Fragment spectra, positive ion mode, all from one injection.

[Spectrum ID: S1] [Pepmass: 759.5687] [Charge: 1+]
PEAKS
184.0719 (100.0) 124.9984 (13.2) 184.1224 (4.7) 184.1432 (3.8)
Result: Probably PC 34:2, C42H80NO8P, as [M+H]+. What was isolated is the M+1 isotope of that ion. Elutes at 1.3 min. Collision energy 58.3.

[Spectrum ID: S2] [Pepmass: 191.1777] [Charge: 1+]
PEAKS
135.1160 (100.0) [C10H15+ loss of C4H8] 191.1769 (38.9) [C14H23+ (precursor)] 107.0829 (30.4) 121.1000 (28.9) [C9H13+ loss of C5H10] 136.1172 (14.6) 149.1285 (12.5)
119.0837 (10.2) [C9H11+ loss of C5H12] 149.0222 (8.6) 150.1330 (5.8) 109.0982 (5.8) 154.0755 (5.3) 123.1150 (3.9)
134.1052 (3.5) 107.0621 (3.2) 122.1013 (2.8) 148.1125 (2.7) 148.1253 (2.6) 105.0656 (2.6)
135.1392 (2.3) 131.0875 (2.3) 108.0864 (2.1) 133.0294 (2.0)
Result: Ion formula C14H23+; adduct and structure open. This scan alone may not settle the call. Elutes at 1.1 min. Collision energy 13.
Possible structures for C14H24O [M+H-H2O]+ (probability): CC(C)=CC1(O)C2(C)CCC(C2)C1(C)C, p=0.08; 2-methyl-4-(2,6,6-trimethylcyclohexen-1-yl)but-3-en-2-ol, CC1=C(C=CC(C)(C)O)C(C)(C)CCC1, p=0.04; 1,2,3,3,5,6-hexamethylbicyclo[2.2.2]oct-5-en-2-ol, CC1=C(C)C2(C)CCC1C(C)(C)C2(C)O, p=0.03; not listed, p=0.85

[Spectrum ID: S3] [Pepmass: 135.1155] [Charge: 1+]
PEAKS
135.1152 (100.0) [C10H15+ (precursor)] 107.0846 (30.9) [C8H11+ loss of C2H4] 119.0843 (15.1) [C9H11+ loss of CH4] 105.0676 (13.8) 120.0911 (12.4) 104.0612 (4.6)
133.1018 (3.5) 106.0702 (2.9) 117.0708 (2.0) 107.0483 (1.6)
Result: Ion formula C10H15+; adduct and structure open. This scan alone may not settle the call. Elutes at 1.1 min. Collision energy 8.
Possible structures (probability): Carveol, C=C(C)C1CC=C(C)C(O)C1 as [M+H-H2O]+, p=0.11; Pinocarveol, C=C1C(O)CC2CC1C2(C)C as [M+H-H2O]+, p=0.06; Myrtenol, CC1(C)C2CC=C(CO)C1C2 as [M+H-H2O]+, p=0.06; p-Mentha-1,3,8-triene, C=C(C)C1=CC=C(C)CC1 as [M+H]+, p=0.03; C=C(C)C1CCC(C)=CC1O as [M+H-H2O]+, p=0.03; not listed, p=0.71

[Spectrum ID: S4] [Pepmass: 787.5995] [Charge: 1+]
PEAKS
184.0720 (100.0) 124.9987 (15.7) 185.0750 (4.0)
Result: Ion formula C44H85NO8P+; adduct and structure open. Class: Glycerophospholipids. What was isolated is the M+1 isotope of that ion. Elutes at 1.2 min. Collision energy 61.

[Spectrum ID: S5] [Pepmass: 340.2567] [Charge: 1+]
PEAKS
114.0898 (100.0) [C6H12NO+] 209.1630 (97.1) [C12H21N2O+] 322.2465 (59.6) [C18H32N3O2+ loss of H2O] 340.2563 (48.7) [C18H34N3O3+ (precursor)] 227.1737 (48.2) [C12H23N2O2+] 113.1064 (32.1) [C6H13N2+]
226.1876 (14.7) 210.1676 (6.7) 121.1014 (2.8) 228.1762 (2.8) 323.2508 (2.4) 228.1553 (2.4)
132.0997 (2.2) 115.0935 (2.1)
Result: Tentatively O=C1CCCCCNC(=O)CCCCCNC(=O)CCCCCN1 or a related isomer (C18H33N3O3, [M+H]+). Class: Lactams. Elutes at 1.3 min. Collision energy 25.
Possible structures for C18H33N3O3 [M+H]+ (probability): O=C1CCCCCNC(=O)CCCCCNC(=O)CCCCCN1, p=0.42; not listed, p=0.58

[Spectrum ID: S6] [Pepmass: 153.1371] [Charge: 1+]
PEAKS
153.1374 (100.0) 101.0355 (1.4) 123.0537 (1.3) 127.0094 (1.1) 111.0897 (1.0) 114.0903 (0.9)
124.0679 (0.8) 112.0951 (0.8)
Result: Ion formula C9H17N2+; adduct and structure open. This scan alone may not settle the call. Elutes at 1.1 min. Collision energy 10.

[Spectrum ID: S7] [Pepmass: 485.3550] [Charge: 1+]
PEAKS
102.0903 (100.0) [C5H12NO+] 123.1155 (11.5) [C9H15+] 184.1685 (6.5) [C11H22NO+] 128.1059 (5.6) [C7H14NO+] 302.1938 (5.5) [C15H28NO5+] 485.3560 (3.7) [C26H49N2O6+ (precursor)]
103.0927 (2.3)
Result: Tentatively CC1(C)CC(OC(=O)CCC(=O)OC2CC(C)(C)N(CCO)C(C)(C)C2)CC(C)(C)N1CCO or a related isomer (C26H48N2O6, [M+H]+). Elutes at 1.1 min. Collision energy 36.
Possible structures for C26H48N2O6 [M+H]+ (probability): CC1(C)CC(OC(=O)CCC(=O)OC2CC(C)(C)N(CCO)C(C)(C)C2)CC(C)(C)N1CCO, p=0.42; CCON1C(C)(C)CC(OC(=O)CCC(=O)OC2CC(C)(C)N(OCC)C(C)(C)C2)CC1(C)C, p=0.04; not listed, p=0.54

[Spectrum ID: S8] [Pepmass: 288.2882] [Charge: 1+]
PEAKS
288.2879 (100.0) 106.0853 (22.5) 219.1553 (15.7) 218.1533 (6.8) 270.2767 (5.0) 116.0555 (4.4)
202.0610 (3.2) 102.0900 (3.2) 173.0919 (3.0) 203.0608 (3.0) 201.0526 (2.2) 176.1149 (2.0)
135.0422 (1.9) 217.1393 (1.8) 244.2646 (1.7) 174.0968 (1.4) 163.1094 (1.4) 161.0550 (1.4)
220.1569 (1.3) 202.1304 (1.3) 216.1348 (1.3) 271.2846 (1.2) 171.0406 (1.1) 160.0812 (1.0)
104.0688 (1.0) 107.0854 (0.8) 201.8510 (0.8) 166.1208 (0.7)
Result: Ion formula C17H38NO2+; adduct and structure open. This scan alone may not settle the call. Elutes at 1.1 min. Collision energy 20.6.

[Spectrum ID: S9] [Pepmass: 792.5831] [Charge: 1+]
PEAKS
184.0716 (100.0) [C5H15NO4P+] 124.9990 (21.8) [C2H6O4P+] 185.0749 (19.5) 186.0772 (9.1) 104.1052 (3.8)
Result: Likely formula C46H82NO7P ([M+H]+, ion C46H83NO7P+). Elutes at 1.2 min. Collision energy 61.

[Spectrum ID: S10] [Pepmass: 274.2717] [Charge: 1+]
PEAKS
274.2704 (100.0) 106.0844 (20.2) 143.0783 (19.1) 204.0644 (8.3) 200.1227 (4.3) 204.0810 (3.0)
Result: Tentative composition C16H36NO2+. This scan alone may not settle the call. Elutes at 1.2 min. Collision energy 19.

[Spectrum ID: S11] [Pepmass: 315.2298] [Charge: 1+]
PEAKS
109.0637 (100.0) [C7H9O+] 102.0900 (17.2) 123.0779 (13.8) 315.2280 (9.2) [C21H31O2+ (precursor)] 173.1302 (8.3) [C13H17+] 255.2081 (4.6) [C19H27+ loss of C2H4O2]
159.1138 (4.0) 171.1138 (3.3) 239.1805 (3.1) 227.1777 (3.0) 121.0986 (2.9) 109.0987 (2.9)
189.1235 (2.8) 271.2045 (2.6) 279.2055 (2.5) 163.1102 (2.4) 145.1013 (2.4) 106.0853 (2.2)
192.1424 (2.2) 159.0622 (2.2) 233.1950 (2.1) 297.2191 (2.0)
Result: Likely progesterone, CC(=O)C1CCC2C3CCC4=CC(=O)CCC4(C)C3CCC12C (C21H30O2, [M+H]+). Class: Steroids and steroid derivatives. This scan alone may not settle the call. Elutes at 1.1 min. Collision energy 23.
Possible structures for C21H30O2 [M+H]+ (probability): progesterone, CC(=O)C1CCC2C3CCC4=CC(=O)CCC4(C)C3CCC12C, p=0.77; not listed, p=0.23

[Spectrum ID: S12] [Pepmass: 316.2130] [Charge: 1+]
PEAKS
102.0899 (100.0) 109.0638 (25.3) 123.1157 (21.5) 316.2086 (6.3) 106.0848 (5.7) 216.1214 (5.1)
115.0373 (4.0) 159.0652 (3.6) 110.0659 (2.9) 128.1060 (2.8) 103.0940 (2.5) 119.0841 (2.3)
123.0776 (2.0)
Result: Low-mass fragments fit 123.1157 C9H15+, 109.0638 C7H9O+, 106.0848 C4H12NO2+. Elutes at 1.1 min. Collision energy 23.

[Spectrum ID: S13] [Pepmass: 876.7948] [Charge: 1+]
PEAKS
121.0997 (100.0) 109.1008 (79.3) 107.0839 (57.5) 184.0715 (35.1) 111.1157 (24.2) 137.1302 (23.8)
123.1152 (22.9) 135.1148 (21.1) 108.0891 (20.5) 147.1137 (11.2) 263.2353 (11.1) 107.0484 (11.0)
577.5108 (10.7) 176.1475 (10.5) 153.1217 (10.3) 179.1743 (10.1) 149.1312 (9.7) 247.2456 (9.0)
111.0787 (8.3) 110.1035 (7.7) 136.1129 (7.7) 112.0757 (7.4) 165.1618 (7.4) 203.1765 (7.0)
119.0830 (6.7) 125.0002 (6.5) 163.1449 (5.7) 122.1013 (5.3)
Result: Low-mass fragments fit 165.1618 C12H21+, 149.1312 C11H17+, 123.1152 C9H15+, 121.0997 C9H13+, 111.1157 C8H15+, 109.1008 C8H13+, 107.0484 C7H7O+. Elutes at 1.3 min. Collision energy 68.

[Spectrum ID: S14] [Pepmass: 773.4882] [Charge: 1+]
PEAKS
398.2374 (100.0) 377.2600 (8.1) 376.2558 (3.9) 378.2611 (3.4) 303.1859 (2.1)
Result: Tentatively CC(C)(C)C(=O)Nc1cc(NC(=O)C(C)(C)C)cc(NC(=O)C(C)(C)C)c1 (C21H33N3O3, [2M+Na]+). Class: Benzene and substituted derivatives. This ion alone may not settle the call. Elutes at 1.1 min. Collision energy 59.

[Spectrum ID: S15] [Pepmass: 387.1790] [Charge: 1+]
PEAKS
105.0689 (100.0) [C8H9+] 106.0721 (5.9) 175.0147 (3.3) 119.0470 (3.2)
Result: Tentatively Cc1ccc(C2OC3COC(c4ccc(C)cc4)OC3C(C(O)CO)O2)cc1 (C22H26O6, [M+H]+). Elutes at 1.1 min. Collision energy 29.
Possible structures for C22H26O6 [M+H]+ (probability): Cc1ccc(C2OC3COC(c4ccc(C)cc4)OC3C(C(O)CO)O2)cc1, p=0.51; Cc1ccc(C2OCC(C3OC(c4ccc(C)cc4)OC3C(O)CO)O2)cc1, p=0.05; Cc1ccc(C2OCC(C(O)C(O)C3COC(c4ccc(C)cc4)O3)O2)cc1, p=0.04; not listed, p=0.40

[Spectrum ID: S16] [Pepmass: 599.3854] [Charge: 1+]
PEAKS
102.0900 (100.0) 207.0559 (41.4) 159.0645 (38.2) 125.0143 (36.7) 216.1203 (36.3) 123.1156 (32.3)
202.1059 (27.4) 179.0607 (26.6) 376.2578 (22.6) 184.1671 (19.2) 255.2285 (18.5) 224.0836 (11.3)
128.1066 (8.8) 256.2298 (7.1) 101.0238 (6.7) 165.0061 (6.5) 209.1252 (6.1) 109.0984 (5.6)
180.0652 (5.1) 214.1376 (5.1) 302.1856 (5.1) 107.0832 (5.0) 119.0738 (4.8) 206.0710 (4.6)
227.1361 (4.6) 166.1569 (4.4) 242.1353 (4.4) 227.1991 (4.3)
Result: Low-mass fragments fit 123.1156 C9H15+, 102.0900 C5H12NO+. Elutes at 1.1 min. Collision energy 45.

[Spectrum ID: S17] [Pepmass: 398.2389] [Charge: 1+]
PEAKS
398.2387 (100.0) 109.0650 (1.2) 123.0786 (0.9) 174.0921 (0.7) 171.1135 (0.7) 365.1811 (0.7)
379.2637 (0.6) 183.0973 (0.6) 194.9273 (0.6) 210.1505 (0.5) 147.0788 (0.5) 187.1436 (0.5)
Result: Ion formula C21H33N3NaO3+; adduct and structure open. This ion alone may not settle the call. Elutes at 1.1 min. Collision energy 29.4.

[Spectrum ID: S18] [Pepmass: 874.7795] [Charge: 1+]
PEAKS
109.0993 (100.0) [C8H13+] 175.1437 (23.7) 124.9938 (23.3) 121.1034 (19.6) 133.0986 (19.1) 105.0676 (17.7)
107.0832 (16.4) 184.0715 (15.6) [C9H12O4+•] 109.0618 (14.3) 149.1314 (11.6) [C11H17+] 161.0943 (9.1) [C11H13O+] 165.1251 (6.6) [C11H17O+]
220.2103 (5.9) 135.1143 (5.7) 299.1736 (5.5) 264.2353 (5.4) 123.1155 (5.2) [C9H15+] 137.1285 (4.9)
574.6080 (4.8) 337.2585 (4.2) 227.1991 (3.0) 177.1622 (2.7) 146.0513 (2.3)
Result: Ion formula C55H104NO6+; adduct and structure open. Class: Glycerolipids. This scan alone may not settle the call. Elutes at 1.3 min. Collision energy 68.

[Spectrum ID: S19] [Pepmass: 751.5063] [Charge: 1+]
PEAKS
376.2565 (100.0) [C21H34N3O3+] 293.1817 (29.9) 302.1845 (16.8) 292.2022 (9.2) 101.0585 (8.4) [C5H9O2+] 151.0728 (6.7)
209.1296 (3.5) 218.1236 (3.0) 228.2031 (2.6) 311.2934 (2.3) 376.2178 (2.3) 182.1137 (2.1)
Result: Tentative composition C42H67N6O6+. Elutes at 1.1 min. Collision energy 58.

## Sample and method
Sample origin: Homo sapiens
Instrument: Agilent 6550 QTOF
Run details: material: follicular fluid; method: HILIC positive mode; sample source: Follicular fluid; fertility status: Control
Project: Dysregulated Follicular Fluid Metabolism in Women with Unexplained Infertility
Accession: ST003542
